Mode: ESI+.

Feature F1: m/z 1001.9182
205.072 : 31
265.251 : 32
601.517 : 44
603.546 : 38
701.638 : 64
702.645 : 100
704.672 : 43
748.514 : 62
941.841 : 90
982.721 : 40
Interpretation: Best ion formula, uncertain: C63H121N2O6+. Another ion of the same compound would help confirm this. Estimated probability 0.87. It comes off at 30.0 min.
Fragment ions: m/z 265.251 C18H33O+ | m/z 603.546 C38H71N2O3+ | m/z 701.638 C41H85N2O6+ | m/z 941.841 C60H111NO6+•

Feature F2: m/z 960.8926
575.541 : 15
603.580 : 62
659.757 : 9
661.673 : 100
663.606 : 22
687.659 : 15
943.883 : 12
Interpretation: Best ion formula, uncertain: C61H118NO6+. Class: Glycerolipids. Estimated probability 0.78. It comes off at 30.1 min.
Fragment ions: m/z 575.541 C38H71O3+

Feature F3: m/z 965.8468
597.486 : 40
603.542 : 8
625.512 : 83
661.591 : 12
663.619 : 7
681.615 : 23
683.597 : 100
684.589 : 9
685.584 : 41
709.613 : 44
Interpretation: Best ion formula, uncertain: C61H114NaO6+. It comes off at 30.1 min.
Fragment ions: m/z 597.486 C37H66NaO4+ | m/z 661.591 C44H78NaO2+ | m/z 709.613 C45H82NaO4+

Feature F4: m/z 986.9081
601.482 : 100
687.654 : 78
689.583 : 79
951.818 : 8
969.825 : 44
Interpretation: Best ion formula, uncertain: C63H120NO6+. Much of the strong signal is not assigned to this ion. It comes off at 30.2 min.

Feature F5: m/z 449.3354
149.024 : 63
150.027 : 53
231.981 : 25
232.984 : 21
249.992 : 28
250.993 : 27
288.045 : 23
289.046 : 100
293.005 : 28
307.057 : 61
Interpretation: Best ion formula, uncertain: C26H45N2O4+. This scan alone may not settle the call. It comes off at 30.2 min.

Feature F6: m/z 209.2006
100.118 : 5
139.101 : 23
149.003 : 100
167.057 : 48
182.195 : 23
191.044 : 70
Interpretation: The ion is C13H25N2+. This scan alone may not settle the call. Much of the strong signal is not assigned to this ion. It comes off at 30.3 min.

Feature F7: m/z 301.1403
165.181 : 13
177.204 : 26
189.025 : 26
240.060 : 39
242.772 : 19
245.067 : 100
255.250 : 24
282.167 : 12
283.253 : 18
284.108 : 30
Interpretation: Best ion formula, uncertain: C16H22NaO4+. This scan alone may not settle the call. It comes off at 30.3 min.

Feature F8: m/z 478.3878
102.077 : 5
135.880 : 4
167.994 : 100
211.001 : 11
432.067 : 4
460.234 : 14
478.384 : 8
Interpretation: Best ion formula, uncertain: C29H52NO4+. This scan alone may not settle the call. Much of the strong signal is not assigned to this ion. It comes off at 30.4 min.

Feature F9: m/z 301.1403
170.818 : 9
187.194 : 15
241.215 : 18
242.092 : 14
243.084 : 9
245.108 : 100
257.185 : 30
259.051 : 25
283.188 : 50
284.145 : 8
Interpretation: Best ion formula, uncertain: C16H22NaO4+. This scan alone may not settle the call. It comes off at 30.5 min.

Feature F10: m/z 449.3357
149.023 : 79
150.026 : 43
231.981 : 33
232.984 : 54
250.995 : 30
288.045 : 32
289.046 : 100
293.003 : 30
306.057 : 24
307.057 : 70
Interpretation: Best ion formula, uncertain: C26H45N2O4+. This scan alone may not settle the call. It comes off at 30.5 min.

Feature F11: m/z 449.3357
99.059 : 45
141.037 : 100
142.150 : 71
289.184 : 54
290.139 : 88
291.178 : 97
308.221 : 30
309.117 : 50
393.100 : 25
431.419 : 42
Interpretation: Best ion formula, uncertain: C26H45N2O4+. This scan alone may not settle the call. Much of the strong signal is not assigned to this ion. It comes off at 30.5 min.

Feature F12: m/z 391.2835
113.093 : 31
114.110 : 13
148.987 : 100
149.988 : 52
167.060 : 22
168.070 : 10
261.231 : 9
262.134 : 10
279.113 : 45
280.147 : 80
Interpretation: Best ion formula, uncertain: C24H39O4+. This scan alone may not settle the call. Much of the strong signal is not assigned to this ion. It comes off at 30.5 min.

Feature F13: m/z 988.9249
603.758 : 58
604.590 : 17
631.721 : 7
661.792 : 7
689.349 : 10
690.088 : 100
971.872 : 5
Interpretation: Best ion formula, uncertain: C63H122NO6+. Much of the strong signal is not assigned to this ion. It comes off at 30.8 min.

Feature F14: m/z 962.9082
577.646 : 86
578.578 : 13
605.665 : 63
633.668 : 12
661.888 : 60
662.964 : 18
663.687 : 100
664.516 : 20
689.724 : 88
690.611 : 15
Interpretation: Best ion formula, uncertain: C61H120NO6+. It comes off at 30.8 min.

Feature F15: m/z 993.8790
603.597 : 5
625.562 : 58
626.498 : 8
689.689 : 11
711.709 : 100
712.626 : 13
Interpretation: The ion is C63H118NaO6+. This scan alone may not settle the call. Much of the strong signal is not assigned to this ion. It comes off at 30.9 min.

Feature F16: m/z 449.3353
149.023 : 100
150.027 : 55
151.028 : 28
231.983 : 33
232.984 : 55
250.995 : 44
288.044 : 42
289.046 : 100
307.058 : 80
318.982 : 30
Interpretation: Best ion formula, uncertain: C26H45N2O4+. This scan alone may not settle the call. It comes off at 30.9 min.

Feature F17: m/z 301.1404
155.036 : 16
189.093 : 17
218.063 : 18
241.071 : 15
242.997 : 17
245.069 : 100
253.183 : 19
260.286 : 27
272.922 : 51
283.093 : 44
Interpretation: Best ion formula, uncertain: C16H22NaO4+. This scan alone may not settle the call. It comes off at 31.0 min.

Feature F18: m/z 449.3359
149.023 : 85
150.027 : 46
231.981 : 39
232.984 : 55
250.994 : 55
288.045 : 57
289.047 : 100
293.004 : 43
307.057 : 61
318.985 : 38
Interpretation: Best ion formula, uncertain: C26H45N2O4+. This scan alone may not settle the call. It comes off at 31.1 min.

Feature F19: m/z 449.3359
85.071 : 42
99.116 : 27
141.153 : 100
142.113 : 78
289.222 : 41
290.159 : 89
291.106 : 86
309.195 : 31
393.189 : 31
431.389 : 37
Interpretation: Best ion formula, uncertain: C26H45N2O4+. This scan alone may not settle the call. Much of the strong signal is not assigned to this ion. It comes off at 31.1 min.

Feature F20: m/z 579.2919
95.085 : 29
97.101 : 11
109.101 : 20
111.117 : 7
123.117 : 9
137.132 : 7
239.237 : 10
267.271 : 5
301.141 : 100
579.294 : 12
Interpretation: Best ion formula, uncertain: C32H44NaO8+. Estimated probability 0.59. It comes off at 31.2 min.
Fragment ions: m/z 95.085 C7H11+ | m/z 97.101 C7H13+ | m/z 109.101 C8H13+ | m/z 111.117 C8H15+ | m/z 123.117 C9H15+ | m/z 137.132 C10H17+ | m/z 239.237 C16H31O+ | m/z 301.141 C16H22NaO4+ | m/z 579.294 C32H44NaO8+ (precursor)

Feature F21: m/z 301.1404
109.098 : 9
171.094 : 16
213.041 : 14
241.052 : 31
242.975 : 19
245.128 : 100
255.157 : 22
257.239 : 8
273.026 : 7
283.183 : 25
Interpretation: Best ion formula, uncertain: C16H22NaO4+. This scan alone may not settle the call. It comes off at 31.2 min.

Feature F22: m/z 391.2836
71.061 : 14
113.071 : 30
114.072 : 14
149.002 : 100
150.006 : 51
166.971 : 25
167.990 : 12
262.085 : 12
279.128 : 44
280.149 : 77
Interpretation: Best ion formula, uncertain: C24H39O4+. This scan alone may not settle the call. Much of the strong signal is not assigned to this ion. It comes off at 31.3 min.

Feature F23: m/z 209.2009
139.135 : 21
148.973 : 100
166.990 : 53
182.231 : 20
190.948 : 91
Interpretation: Likely siloxane background ion. This scan alone may not settle the call. Estimated probability 0.86. It comes off at 31.3 min.

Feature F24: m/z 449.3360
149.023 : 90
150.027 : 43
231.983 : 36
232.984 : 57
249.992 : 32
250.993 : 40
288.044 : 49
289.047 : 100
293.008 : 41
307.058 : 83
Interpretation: Best ion formula, uncertain: C26H45N2O4+. This scan alone may not settle the call. It comes off at 31.3 min.

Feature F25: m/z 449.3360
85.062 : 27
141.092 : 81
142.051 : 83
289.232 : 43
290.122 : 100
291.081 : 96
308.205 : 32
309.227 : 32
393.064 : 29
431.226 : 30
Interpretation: Best ion formula, uncertain: C26H45N2O4+. This scan alone may not settle the call. Much of the strong signal is not assigned to this ion. It comes off at 31.3 min.

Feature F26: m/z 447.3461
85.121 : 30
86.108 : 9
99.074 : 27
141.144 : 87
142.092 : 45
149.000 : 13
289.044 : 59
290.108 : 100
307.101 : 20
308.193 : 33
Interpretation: Best ion formula, uncertain: C28H47O4+. This scan alone may not settle the call. Much of the strong signal is not assigned to this ion. It comes off at 31.3 min.

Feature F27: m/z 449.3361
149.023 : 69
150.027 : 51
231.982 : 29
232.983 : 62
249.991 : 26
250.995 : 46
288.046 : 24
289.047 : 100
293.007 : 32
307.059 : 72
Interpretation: Best ion formula, uncertain: C26H45N2O4+. This scan alone may not settle the call. It comes off at 31.5 min.

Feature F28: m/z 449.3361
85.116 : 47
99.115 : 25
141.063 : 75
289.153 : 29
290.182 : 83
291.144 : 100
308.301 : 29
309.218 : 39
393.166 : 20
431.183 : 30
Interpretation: Best ion formula, uncertain: C26H45N2O4+. This scan alone may not settle the call. Much of the strong signal is not assigned to this ion. It comes off at 31.5 min.

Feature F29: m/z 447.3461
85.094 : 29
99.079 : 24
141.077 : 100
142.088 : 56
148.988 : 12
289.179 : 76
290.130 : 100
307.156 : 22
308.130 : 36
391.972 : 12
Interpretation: Best ion formula, uncertain: C28H47O4+. Much of the strong signal is not assigned to this ion. It comes off at 31.5 min.

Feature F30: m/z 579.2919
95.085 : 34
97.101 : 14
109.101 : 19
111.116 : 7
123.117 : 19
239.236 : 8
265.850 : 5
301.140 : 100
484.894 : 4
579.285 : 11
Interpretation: Best ion formula, uncertain: C32H44NaO8+. Estimated probability 0.59. It comes off at 31.5 min.
Fragment ions: m/z 95.085 C7H11+ | m/z 97.101 C7H13+ | m/z 109.101 C8H13+ | m/z 111.116 C8H15+ | m/z 123.117 C9H15+ | m/z 239.236 C16H31O+ | m/z 301.140 C16H22NaO4+

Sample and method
Organism or sample type: Homo sapiens
Study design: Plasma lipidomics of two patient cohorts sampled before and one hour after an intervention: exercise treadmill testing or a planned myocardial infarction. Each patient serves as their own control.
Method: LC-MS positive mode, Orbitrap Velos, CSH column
Material: plasma
Extract: modified Folch chloroform/methanol
Title: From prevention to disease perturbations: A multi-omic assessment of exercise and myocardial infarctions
